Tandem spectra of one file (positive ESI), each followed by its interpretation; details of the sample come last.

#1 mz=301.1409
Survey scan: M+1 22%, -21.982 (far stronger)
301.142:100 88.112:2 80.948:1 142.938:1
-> The ion is C16H22NaO4+. Another ion of the same compound would help confirm this. Retention time: 739 s. Collision energy 30.

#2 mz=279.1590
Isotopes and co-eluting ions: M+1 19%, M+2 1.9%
149.023:100[C8H5O3+ loss of C8H18O]
-> C16H23O4+; most likely C16H22O4 as [M+H]+. No structure assigned. Class: Benzene and substituted derivatives. (p = 0.77). Retention time: 738 s. Collision energy 30.
Structure candidates for C16H22O4 [M+H]+, most likely first: Dibutyl phthalate, CCCCOC(=O)c1ccccc1C(=O)OCCCC, p=0.44; Diisobutyl phthalate, CC(C)COC(=O)c1ccccc1C(=O)OCC(C)C, p=0.10; Octyl hydrogen phthalate, CCCCCCCCOC(=O)c1ccccc1C(=O)O, p=0.07; none of these, p=0.39

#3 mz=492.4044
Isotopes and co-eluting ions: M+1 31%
102.128:100[C6H16N+] 85.101:8[C6H13+]
-> Ion formula probably C30H54NO4+. (p = 0.64). Retention time: 740 s. Collision energy 30.

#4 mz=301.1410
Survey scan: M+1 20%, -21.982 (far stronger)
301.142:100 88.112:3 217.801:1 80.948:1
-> The ion is C16H22NaO4+. Another ion of the same compound would help confirm this. Retention time: 736 s. Collision energy 30.

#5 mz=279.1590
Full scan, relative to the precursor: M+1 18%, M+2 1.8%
149.023:100[C8H5O3+ loss of C8H18O] 205.086:2
-> [M+H]+ of C16H22O4; a weak lead is Dibutyl phthalate, CCCCOC(=O)c1ccccc1C(=O)OCCCC or something close to it. Class: Benzene and substituted derivatives. (p = 0.57). Retention time: 735 s. Collision energy 30.
Structure candidates for C16H22O4 [M+H]+, most likely first: Dibutyl phthalate, CCCCOC(=O)c1ccccc1C(=O)OCCCC, p=0.44; Diisobutyl phthalate, CC(C)COC(=O)c1ccccc1C(=O)OCC(C)C, p=0.05; Octyl hydrogen phthalate, CCCCCCCCOC(=O)c1ccccc1C(=O)O, p=0.05; none of these, p=0.46

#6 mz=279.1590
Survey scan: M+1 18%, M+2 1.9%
149.023:100[C8H5O3+ loss of C8H18O]
-> [M+H]+ of C16H22O4; a weak lead is Dibutyl phthalate, CCCCOC(=O)c1ccccc1C(=O)OCCCC or something close to it. Class: Benzene and substituted derivatives. (p = 0.51). Retention time: 741 s. Collision energy 30.
Structure candidates for C16H22O4 [M+H]+, most likely first: Dibutyl phthalate, CCCCOC(=O)c1ccccc1C(=O)OCCCC, p=0.44; Diisobutyl phthalate, CC(C)COC(=O)c1ccccc1C(=O)OCC(C)C, p=0.05; Octyl hydrogen phthalate, CCCCCCCCOC(=O)c1ccccc1C(=O)O, p=0.05; none of these, p=0.46

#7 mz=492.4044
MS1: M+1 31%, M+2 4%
102.128:100[C6H16N+] 85.101:8[C6H13+]
-> Ion formula probably C30H54NO4+. (p = 0.64). Retention time: 738 s. Collision energy 30.

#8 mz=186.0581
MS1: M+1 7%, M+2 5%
186.058:100[C8H12NO2S+ precursor] 106.065:7[C7H8N+ loss of CH4O2S] 168.047:2[C8H10NOS+ loss of H2O] 93.057:1[C6H7N+•]
-> Ion formula probably C8H12NO2S+. The call may need more than this one scan. (p = 0.73). Retention time: 739 s. Collision energy 30.

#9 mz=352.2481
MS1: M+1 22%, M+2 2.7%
74.096:100[C4H12N+] 80.948:2
-> Ion formula probably C20H34NO4+. (p = 0.74). Retention time: 740 s. Collision energy 30.

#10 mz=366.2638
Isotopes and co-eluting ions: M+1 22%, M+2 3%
88.112:100[C5H14N+] 71.086:4[C5H11+]
-> Ion formula probably C21H36NO4+. (p = 0.74). Retention time: 736 s. Collision energy 30.

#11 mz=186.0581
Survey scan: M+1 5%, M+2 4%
186.058:100[C8H12NO2S+ precursor] 106.065:5[C7H8N+ loss of CH4O2S] 168.047:2[C8H10NOS+ loss of H2O] 93.058:1[C6H7N+•]
-> Ion formula probably C8H12NO2S+. The call may need more than this one scan. (p = 0.77). Retention time: 736 s. Collision energy 30.

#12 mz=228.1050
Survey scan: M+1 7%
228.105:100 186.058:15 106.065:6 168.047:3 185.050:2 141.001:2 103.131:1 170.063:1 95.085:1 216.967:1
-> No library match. Tentative formulas, best first: C11H18NO2S+, score 0.75. The first would be C11H17NO2S as [M+H]+. Assuming C11H18NO2S+: fragments: 186.058 C8H12NO2S+, 170.063 C8H12NOS+, 168.047 C8H10NOS+, 141.001 C6H5O2S+, 106.065 C7H8N+, 95.085 C7H11+. Losses from the precursor: C3H6 to 186.058. Retention time: 737 s. Collision energy 30.

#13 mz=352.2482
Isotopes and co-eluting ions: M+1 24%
74.096:100[C4H12N+] 80.948:3
-> Ion formula probably C20H34NO4+. (p = 0.74). Retention time: 737 s. Collision energy 30.

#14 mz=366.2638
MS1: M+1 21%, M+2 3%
88.112:100[C5H14N+] 71.086:4[C5H11+]
-> Ion formula probably C21H36NO4+. (p = 0.74). Retention time: 738 s. Collision energy 30.

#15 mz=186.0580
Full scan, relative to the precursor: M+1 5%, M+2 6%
186.058:100[C8H12NO2S+ precursor] 106.065:6[C7H8N+ loss of CH4O2S] 168.047:2[C8H10NOS+ loss of H2O] 93.057:1[C6H7N+•]
-> Ion formula probably C8H12NO2S+. The call may need more than this one scan. (p = 0.74). Retention time: 741 s. Collision energy 30.

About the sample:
Organism: Homo sapiens
MS platform: Thermo Q Exactive HF hybrid Orbitrap
Treatment: fatty acid supplementation
Time: 6 days
Method: reversed phase C18, positive mode
Material: iPSC-derived cardiomyocytes
Mass range: lowmz
Genotype: HADHA knockout
Dataset: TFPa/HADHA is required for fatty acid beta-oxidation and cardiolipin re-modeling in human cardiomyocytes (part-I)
